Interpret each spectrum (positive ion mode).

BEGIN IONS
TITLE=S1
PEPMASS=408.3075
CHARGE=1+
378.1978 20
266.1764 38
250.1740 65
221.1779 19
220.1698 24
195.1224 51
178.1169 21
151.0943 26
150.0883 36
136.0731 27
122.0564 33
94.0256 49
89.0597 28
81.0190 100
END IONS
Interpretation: Ion formula probably C22H43NNaO4+. Observed at 102.1 min.
Peaks: 81.0190 CH5O4+; 94.0256 C3H5NNaO+; 136.0731 C6H11NNaO+; 150.0883 C7H13NNaO+; 220.1698 C14H22NO+; 221.1779 C14H23NO+•

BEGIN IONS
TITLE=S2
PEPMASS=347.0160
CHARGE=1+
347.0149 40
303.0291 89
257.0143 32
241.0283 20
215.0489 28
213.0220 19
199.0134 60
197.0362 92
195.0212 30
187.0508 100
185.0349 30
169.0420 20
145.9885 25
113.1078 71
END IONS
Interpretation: Small ions: 113.1078 C6H13N2+. Observed at 63.9 min.

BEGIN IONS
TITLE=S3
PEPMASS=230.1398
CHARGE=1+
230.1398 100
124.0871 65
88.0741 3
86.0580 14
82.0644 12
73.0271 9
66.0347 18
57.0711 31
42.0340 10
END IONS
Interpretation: Small ions: 82.0644 C5H8N+, 42.0340 C2H4N+. Observed at 78.1 min.

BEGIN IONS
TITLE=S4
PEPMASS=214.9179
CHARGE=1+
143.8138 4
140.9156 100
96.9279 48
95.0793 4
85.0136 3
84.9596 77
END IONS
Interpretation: Likely inorganic or metal-containing ion. Observed at 66.1 min.

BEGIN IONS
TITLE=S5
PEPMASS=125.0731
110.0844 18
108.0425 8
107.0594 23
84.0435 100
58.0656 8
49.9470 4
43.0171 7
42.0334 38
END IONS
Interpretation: Small ions: 58.0656 C3H8N+. Observed at 68.1 min.

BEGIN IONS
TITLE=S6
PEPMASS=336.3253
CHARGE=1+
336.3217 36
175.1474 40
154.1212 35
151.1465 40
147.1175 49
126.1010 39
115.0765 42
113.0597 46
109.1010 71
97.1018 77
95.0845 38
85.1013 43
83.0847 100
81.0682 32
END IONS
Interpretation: A weak lead: FA 22:2 amide, C22H41NO, [M+H]+. Observed at 102.1 min.

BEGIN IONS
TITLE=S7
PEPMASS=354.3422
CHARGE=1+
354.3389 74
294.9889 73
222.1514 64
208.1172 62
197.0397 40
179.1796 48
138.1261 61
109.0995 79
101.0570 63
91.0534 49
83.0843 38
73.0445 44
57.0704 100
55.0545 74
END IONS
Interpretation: Small ions: 57.0704 C4H9+, 55.0545 C4H7+. Observed at 102.4 min.

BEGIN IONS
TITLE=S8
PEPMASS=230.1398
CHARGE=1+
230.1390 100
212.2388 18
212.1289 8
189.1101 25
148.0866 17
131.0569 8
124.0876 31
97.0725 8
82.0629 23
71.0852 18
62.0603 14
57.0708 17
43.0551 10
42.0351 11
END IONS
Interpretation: Composition C12H16N5+; not identified further. A better scan would help confirm this. Observed at 63.0 min.

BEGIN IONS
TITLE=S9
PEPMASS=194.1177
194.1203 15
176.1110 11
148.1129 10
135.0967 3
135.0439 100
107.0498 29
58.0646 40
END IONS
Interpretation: Tentatively (4-carboxyphenyl)methyl-trimethylazanium, C[N+](C)(C)Cc1ccc(C(=O)O)cc1 (C11H16NO2, [M]+). Observed at 102.5 min.
Peaks: 58.0646 C3H8N+; 107.0498 C7H7O+ (C4H9NO lost); 135.0439 C8H7O2+ (C3H9N lost); 148.1129 C10H14N+ (CH2O2 lost)
Structure candidates for C11H16NO2 [M]+, most likely first: (4-carboxyphenyl)methyl-trimethylazanium, C[N+](C)(C)Cc1ccc(C(=O)O)cc1, p=0.57; (3-carboxyphenyl)methyl-trimethylazanium, C[N+](C)(C)Cc1cccc(C(=O)O)c1, p=0.06; none of these, p=0.37

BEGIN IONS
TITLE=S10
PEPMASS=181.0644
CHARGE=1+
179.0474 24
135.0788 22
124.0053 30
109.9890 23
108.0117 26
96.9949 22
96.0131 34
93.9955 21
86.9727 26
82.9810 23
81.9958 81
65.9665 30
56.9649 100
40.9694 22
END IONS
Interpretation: No annotation. Observed at 63.4 min.

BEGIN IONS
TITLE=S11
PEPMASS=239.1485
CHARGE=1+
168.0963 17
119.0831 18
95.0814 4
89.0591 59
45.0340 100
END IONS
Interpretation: [M+H]+ of C10H22O6, probably pentaethylene glycol, OCCOCCOCCOCCOCCO. Class: Organooxygen compounds. Observed at 84.9 min.
Peaks: 45.0340 C2H5O+; 89.0591 C4H9O2+ (piece *CCOCCO)
Structure candidates for C10H22O6 [M+H]+, most likely first: pentaethylene glycol, OCCOCCOCCOCCOCCO, p=0.75; none of these, p=0.25

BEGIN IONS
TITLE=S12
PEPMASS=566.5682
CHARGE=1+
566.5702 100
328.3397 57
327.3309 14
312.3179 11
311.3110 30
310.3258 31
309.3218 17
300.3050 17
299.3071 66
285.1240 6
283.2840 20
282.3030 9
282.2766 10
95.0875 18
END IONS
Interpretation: Ion formula probably C36H73N2O2+. The selected precursor is its M+1 isotope peak. Observed at 102.6 min.

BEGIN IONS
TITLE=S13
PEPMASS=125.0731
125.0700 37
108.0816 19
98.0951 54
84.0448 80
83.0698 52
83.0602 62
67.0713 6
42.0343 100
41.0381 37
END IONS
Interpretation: Small ions: 84.0448 C4H6NO+, 42.0343 C2H4N+. Often a marker: 84.0448 (glutamate or glutamine fragment); isomers are possible. Observed at 73.3 min.

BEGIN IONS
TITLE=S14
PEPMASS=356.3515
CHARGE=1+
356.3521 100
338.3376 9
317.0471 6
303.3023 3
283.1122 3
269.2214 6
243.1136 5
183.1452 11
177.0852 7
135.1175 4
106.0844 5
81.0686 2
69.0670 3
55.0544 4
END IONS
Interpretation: Ion formula probably C22H46NO2+. Observed at 103.0 min.

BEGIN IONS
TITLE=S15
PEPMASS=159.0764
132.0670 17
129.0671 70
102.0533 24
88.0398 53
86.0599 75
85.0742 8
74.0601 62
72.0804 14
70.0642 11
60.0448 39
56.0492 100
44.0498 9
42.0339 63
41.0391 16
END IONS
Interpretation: C6H11N2O3+; most likely C6H10N2O3 as [M+H]+. No structure assigned. Observed at 63.2 min.
Peaks: 41.0391 C3H5+; 42.0339 C2H4N+; 44.0498 C2H6N+; 56.0492 C3H6N+; 60.0448 C2H6NO+ (C4H5NO2 lost); 70.0642 C4H8N+ (C2H3NO3 lost); 72.0804 C4H10N+ (C2HNO3 lost); 74.0601 C3H8NO+ (C3H3NO2 lost); 86.0599 C4H8NO+ (C2H3NO2 lost); 88.0398 C3H6NO2+ (C3H5NO lost)

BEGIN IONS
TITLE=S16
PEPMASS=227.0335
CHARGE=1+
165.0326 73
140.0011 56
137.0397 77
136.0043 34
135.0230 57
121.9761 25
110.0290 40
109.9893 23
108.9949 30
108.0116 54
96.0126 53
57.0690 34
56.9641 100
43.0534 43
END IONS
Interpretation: No confident match or formula. Observed at 63.6 min.

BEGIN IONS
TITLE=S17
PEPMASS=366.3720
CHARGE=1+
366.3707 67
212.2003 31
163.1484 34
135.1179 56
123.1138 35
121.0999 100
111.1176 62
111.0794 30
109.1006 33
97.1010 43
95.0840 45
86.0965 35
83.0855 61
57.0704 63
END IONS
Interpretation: Ion formula probably C24H48NO+. Observed at 102.2 min.
Peaks: 57.0704 C4H9+; 83.0855 C6H11+; 86.0965 C5H12N+; 97.1010 C7H13+; 109.1006 C8H13+; 111.0794 C7H11O+; 111.1176 C8H15+; 163.1484 C12H19+; 212.2003 C13H26NO+; 366.3707 C24H48NO+ (precursor)

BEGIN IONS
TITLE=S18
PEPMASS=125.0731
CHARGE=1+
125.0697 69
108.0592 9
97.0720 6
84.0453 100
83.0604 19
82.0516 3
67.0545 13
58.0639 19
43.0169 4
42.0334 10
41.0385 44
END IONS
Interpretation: Small ions: 67.0545 C5H7+. Observed at 71.2 min.

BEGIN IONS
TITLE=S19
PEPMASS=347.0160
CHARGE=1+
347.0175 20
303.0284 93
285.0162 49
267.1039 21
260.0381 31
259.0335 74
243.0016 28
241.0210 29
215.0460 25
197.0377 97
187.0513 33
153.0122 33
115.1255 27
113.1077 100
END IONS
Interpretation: Small ions: 113.1077 C6H13N2+. Observed at 63.0 min.

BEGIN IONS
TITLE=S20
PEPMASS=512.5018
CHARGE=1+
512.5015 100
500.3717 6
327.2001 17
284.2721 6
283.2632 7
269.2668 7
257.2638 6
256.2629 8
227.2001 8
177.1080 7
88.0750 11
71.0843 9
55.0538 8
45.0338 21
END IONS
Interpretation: Ion formula probably C32H66NO3+. A better scan would help confirm this. Observed at 102.3 min.

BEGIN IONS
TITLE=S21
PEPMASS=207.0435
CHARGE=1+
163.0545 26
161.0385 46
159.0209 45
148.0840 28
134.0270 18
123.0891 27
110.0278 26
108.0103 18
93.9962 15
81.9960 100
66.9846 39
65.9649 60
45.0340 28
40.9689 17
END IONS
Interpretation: Mass differences fit CO2 to 163.0545, CH2O2 to 161.0385. Small ions: 163.0545 C13H7+, 45.0340 C2H5O+. Observed at 63.4 min.

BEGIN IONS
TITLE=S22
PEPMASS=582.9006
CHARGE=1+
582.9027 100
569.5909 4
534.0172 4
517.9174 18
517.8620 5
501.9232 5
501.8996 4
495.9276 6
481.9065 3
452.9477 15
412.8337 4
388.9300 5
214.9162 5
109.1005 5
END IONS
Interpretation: Likely inorganic or metal-containing ion. Observed at 63.6 min.

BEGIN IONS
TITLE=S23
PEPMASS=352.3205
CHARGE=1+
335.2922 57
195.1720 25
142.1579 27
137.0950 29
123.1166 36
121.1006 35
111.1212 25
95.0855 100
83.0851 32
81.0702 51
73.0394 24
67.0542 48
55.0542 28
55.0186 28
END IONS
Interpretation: C22H42NO2+; most likely C22H41NO2 as [M+H]+. No structure assigned. Observed at 102.1 min.
Peaks: 55.0186 C3H3O+; 55.0542 C4H7+; 67.0542 C5H7+; 81.0702 C6H9+; 83.0851 C6H11+; 95.0855 C7H11+; 121.1006 C9H13+; 123.1166 C9H15+; 137.0950 C9H13O+; 142.1579 C9H20N+

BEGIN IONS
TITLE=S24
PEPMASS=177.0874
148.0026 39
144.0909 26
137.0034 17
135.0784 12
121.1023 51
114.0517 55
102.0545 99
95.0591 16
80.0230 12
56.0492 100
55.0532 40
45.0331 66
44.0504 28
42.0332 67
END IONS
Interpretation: Mass differences fit C2H5NO2 to 102.0545. Small ions: 102.0545 C4H8NO2+, 56.0492 C3H6N+, 45.0331 C2H5O+, 42.0332 C2H4N+. Candidate ion formulas, none certain: C6H13N2O4+ (36% of fragment height). Observed at 63.3 min.

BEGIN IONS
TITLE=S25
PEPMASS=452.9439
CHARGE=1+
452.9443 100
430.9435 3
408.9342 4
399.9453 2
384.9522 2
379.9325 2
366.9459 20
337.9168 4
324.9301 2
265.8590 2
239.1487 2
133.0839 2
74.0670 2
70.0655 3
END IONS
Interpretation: Likely inorganic or metal-containing ion. Observed at 63.5 min.

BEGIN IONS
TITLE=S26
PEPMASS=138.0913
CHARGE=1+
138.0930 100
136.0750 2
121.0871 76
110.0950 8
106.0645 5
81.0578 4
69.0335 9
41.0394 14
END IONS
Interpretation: Small ions: 106.0645 C7H8N+, 69.0335 C4H5O+. Observed at 62.9 min.

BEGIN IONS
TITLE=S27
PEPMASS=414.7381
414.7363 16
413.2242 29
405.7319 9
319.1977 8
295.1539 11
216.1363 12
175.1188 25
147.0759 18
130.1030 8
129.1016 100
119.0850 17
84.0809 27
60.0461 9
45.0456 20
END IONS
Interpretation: Small ions: 147.0759 C5H11N2O3+, 119.0850 C9H11+, 84.0809 C5H10N+. Often a marker: 84.0809 (lysine or pipecolate immonium); isomers are possible. Observed at 67.4 min.

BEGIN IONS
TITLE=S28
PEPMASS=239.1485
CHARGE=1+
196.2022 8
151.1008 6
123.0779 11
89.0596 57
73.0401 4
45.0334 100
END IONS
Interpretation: [M+H]+ of C10H22O6; probably pentaethylene glycol, OCCOCCOCCOCCOCCO or a near isomer. Class: Organooxygen compounds. Observed at 62.9 min.
Peaks: 45.0334 C2H5O+; 89.0596 C4H9O2+
Structure candidates for C10H22O6 [M+H]+, most likely first: pentaethylene glycol, OCCOCCOCCOCCOCCO, p=0.32; none of these, p=0.68

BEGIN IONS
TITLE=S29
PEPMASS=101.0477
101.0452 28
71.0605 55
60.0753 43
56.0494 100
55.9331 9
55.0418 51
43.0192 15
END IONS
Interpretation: Mass differences fit CH2O2 to 55.0418. Small ions: 56.0494 C3H6N+. Observed at 62.9 min.

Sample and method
Species: Homo sapiens
Acquired on: 6545 Q-TOF LC/MS
Dose: 10 uL injection
Project: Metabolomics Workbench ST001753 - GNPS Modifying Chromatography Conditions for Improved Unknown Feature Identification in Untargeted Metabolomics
